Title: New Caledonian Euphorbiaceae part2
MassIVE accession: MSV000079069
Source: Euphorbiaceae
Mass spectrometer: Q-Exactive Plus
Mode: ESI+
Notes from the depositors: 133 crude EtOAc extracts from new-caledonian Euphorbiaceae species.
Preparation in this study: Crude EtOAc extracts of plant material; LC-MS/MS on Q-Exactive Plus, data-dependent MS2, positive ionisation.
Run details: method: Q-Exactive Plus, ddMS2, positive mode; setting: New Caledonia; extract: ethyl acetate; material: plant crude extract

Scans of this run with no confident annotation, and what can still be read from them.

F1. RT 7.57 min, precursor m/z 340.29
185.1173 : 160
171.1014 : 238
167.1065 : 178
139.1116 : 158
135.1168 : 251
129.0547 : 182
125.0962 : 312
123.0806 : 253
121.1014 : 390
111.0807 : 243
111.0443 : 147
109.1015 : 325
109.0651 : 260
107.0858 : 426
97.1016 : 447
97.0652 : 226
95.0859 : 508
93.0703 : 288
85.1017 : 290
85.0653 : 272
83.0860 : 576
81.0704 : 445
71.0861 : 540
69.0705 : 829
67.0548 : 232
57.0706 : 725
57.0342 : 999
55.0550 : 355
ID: Fragments with one fitting formula: 97.1016 C7H13+, 95.0859 C7H11+, 83.0860 C6H11+, 81.0704 C6H9+, 71.0861 C5H11+, 69.0705 C5H9+, 57.0706 C4H9+, 57.0342 C3H5O+.

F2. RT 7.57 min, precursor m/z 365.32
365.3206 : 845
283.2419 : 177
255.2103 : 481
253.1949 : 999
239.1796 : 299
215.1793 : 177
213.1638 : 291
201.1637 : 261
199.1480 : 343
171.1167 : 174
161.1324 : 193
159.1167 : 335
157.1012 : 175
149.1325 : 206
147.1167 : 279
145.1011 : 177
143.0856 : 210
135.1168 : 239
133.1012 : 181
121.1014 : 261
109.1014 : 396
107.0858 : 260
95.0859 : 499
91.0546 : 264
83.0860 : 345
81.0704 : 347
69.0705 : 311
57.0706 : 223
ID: Fragments with one fitting formula: 159.1167 C12H15+, 147.1167 C11H15+, 109.1014 C8H13+, 95.0859 C7H11+, 91.0546 C7H7+, 83.0860 C6H11+, 81.0704 C6H9+, 69.0705 C5H9+.

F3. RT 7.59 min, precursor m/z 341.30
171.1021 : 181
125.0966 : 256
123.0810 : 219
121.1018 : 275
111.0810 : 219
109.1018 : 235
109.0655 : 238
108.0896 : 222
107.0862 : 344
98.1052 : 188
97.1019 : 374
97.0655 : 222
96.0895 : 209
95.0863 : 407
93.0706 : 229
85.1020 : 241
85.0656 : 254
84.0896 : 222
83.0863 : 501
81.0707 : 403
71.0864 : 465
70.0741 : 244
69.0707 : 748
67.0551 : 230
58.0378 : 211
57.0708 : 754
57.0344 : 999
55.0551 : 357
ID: Fragments with one fitting formula: 125.0966 C8H13O+, 107.0862 C8H11+, 97.1019 C7H13+, 95.0863 C7H11+, 85.1020 C6H13+, 85.0656 C5H9O+, 83.0863 C6H11+, 81.0707 C6H9+.

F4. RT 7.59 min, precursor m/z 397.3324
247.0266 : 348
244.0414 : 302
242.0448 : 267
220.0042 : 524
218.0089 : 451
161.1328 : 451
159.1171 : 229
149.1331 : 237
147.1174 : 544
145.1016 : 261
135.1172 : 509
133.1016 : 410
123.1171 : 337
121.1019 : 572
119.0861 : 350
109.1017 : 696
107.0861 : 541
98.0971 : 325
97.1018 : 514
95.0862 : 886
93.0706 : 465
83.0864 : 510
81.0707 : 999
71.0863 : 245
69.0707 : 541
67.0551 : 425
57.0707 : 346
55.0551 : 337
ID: Fragments with one fitting formula: 147.1174 C11H15+, 135.1172 C10H15+, 109.1017 C8H13+, 107.0861 C8H11+, 97.1018 C7H13+, 95.0862 C7H11+, 83.0864 C6H11+, 81.0707 C6H9+.

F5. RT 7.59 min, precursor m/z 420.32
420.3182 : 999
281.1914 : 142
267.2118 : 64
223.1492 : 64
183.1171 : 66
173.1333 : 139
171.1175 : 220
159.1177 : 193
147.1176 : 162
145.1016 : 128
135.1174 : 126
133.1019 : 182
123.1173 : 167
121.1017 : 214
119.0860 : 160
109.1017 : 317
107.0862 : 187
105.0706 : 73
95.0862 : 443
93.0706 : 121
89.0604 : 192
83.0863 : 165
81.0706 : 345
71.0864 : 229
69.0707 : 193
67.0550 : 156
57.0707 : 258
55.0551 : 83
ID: Fragments with one fitting formula: 171.1175 C13H15+, 159.1177 C12H15+, 109.1017 C8H13+, 107.0862 C8H11+, 95.0862 C7H11+, 89.0604 C4H9O2+, 81.0706 C6H9+, 69.0707 C5H9+.

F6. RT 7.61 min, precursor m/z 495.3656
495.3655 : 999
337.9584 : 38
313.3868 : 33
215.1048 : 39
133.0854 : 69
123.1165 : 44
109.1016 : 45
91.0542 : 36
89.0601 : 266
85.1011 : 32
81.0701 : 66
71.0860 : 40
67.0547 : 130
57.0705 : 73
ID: Fragments with one fitting formula: 123.1165 C9H15+, 109.1016 C8H13+, 91.0542 C7H7+, 89.0601 C4H9O2+, 81.0701 C6H9+, 71.0860 C5H11+, 67.0547 C5H7+, 57.0705 C4H9+.

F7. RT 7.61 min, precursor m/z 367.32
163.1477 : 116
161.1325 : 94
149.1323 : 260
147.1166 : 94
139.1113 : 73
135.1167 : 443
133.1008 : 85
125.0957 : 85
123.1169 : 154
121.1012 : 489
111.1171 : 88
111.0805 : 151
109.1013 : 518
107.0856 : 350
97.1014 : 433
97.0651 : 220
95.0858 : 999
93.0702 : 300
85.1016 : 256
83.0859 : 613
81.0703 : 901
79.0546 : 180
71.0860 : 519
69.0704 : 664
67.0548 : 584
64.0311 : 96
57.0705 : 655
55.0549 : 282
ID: Fragments with one fitting formula: 109.1013 C8H13+, 95.0858 C7H11+, 83.0859 C6H11+, 81.0703 C6H9+, 71.0860 C5H11+, 69.0704 C5H9+, 67.0548 C5H7+, 57.0705 C4H9+.

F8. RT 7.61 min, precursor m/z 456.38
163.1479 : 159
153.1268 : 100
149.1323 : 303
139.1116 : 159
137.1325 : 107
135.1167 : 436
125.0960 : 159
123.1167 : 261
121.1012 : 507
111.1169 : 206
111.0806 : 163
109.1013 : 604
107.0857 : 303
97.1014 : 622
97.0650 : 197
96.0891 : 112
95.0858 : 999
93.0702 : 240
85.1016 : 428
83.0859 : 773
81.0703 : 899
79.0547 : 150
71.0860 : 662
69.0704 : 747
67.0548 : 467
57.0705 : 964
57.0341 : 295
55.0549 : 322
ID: Fragments with one fitting formula: 109.1013 C8H13+, 97.1014 C7H13+, 95.0858 C7H11+, 83.0859 C6H11+, 81.0703 C6H9+, 71.0860 C5H11+, 69.0704 C5H9+, 57.0705 C4H9+.

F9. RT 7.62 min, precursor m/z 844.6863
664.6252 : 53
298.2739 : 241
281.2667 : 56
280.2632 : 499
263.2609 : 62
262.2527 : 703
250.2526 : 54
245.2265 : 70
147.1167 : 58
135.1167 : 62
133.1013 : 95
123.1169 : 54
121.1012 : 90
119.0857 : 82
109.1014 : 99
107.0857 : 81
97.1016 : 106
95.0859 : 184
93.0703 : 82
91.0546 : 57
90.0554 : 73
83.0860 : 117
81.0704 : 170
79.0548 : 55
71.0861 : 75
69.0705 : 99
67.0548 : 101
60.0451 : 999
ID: Fragments with one fitting formula: 109.1014 C8H13+, 97.1016 C7H13+, 95.0859 C7H11+, 83.0860 C6H11+, 81.0704 C6H9+, 69.0705 C5H9+, 67.0548 C5H7+, 60.0451 C2H6NO+.

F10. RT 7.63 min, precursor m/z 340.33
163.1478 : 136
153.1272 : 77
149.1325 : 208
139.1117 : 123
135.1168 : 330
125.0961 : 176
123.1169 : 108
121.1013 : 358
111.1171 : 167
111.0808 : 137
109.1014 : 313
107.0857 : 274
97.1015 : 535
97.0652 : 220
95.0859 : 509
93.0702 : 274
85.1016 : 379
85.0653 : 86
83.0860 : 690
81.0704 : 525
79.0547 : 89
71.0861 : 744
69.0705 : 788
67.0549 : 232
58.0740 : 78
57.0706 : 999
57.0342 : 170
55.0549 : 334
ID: Ion formula probably C22H43O2+. The selected precursor is its M+1 isotope peak. Confidence 0.59.

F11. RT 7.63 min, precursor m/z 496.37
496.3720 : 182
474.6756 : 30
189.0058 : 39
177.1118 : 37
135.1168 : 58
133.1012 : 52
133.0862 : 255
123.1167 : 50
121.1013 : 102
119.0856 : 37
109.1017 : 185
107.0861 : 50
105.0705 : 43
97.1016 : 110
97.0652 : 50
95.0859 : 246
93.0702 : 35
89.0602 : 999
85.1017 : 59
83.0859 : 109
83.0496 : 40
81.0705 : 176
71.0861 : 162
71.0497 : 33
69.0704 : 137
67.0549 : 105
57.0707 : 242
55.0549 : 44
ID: Fragments with one fitting formula: 109.1017 C8H13+, 97.1016 C7H13+, 95.0859 C7H11+, 89.0602 C4H9O2+, 81.0705 C6H9+, 71.0861 C5H11+, 69.0704 C5H9+, 57.0707 C4H9+.

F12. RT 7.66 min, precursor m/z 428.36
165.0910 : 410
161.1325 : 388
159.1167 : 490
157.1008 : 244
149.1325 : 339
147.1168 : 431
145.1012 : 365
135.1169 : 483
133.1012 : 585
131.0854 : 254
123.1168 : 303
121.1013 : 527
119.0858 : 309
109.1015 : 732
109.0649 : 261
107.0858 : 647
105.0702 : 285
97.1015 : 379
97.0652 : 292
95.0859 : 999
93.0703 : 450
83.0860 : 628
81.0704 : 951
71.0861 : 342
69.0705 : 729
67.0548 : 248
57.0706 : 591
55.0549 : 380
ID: Fragments with one fitting formula: 159.1167 C12H15+, 109.1015 C8H13+, 107.0858 C8H11+, 95.0859 C7H11+, 83.0860 C6H11+, 81.0704 C6H9+, 69.0705 C5H9+, 57.0706 C4H9+.

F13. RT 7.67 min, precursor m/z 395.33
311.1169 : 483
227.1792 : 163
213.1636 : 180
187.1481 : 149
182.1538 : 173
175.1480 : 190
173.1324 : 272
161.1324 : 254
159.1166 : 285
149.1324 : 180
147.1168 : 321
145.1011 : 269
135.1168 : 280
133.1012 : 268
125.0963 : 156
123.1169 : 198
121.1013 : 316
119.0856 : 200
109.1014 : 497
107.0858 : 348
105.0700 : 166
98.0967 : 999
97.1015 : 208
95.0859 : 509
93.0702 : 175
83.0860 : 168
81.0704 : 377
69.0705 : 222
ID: Fragments with one fitting formula: 159.1166 C12H15+, 147.1168 C11H15+, 135.1168 C10H15+, 109.1014 C8H13+, 107.0858 C8H11+, 98.0967 C6H12N+, 95.0859 C7H11+, 81.0704 C6H9+.

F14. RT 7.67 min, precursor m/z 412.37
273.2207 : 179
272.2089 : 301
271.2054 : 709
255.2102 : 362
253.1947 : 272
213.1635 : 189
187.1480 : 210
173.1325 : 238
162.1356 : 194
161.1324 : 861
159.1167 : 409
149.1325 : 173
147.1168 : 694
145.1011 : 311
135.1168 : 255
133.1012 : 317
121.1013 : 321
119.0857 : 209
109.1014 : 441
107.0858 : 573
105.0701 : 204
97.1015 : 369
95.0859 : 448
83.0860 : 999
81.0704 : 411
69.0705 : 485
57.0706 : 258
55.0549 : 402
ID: Fragments with one fitting formula: 161.1324 C12H17+, 147.1168 C11H15+, 109.1014 C8H13+, 107.0858 C8H11+, 95.0859 C7H11+, 83.0860 C6H11+, 81.0704 C6H9+, 69.0705 C5H9+.

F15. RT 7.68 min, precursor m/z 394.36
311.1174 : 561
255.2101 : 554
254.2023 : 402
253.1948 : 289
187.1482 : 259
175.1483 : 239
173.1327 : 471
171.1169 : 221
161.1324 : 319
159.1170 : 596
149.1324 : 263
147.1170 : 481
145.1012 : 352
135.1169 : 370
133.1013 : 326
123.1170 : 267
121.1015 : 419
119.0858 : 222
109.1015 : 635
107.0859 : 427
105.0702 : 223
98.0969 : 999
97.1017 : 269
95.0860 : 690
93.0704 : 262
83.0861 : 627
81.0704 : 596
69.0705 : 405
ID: Fragments with one fitting formula: 173.1327 C13H17+, 159.1170 C12H15+, 147.1170 C11H15+, 109.1015 C8H13+, 98.0969 C6H12N+, 95.0860 C7H11+, 83.0861 C6H11+, 81.0704 C6H9+.
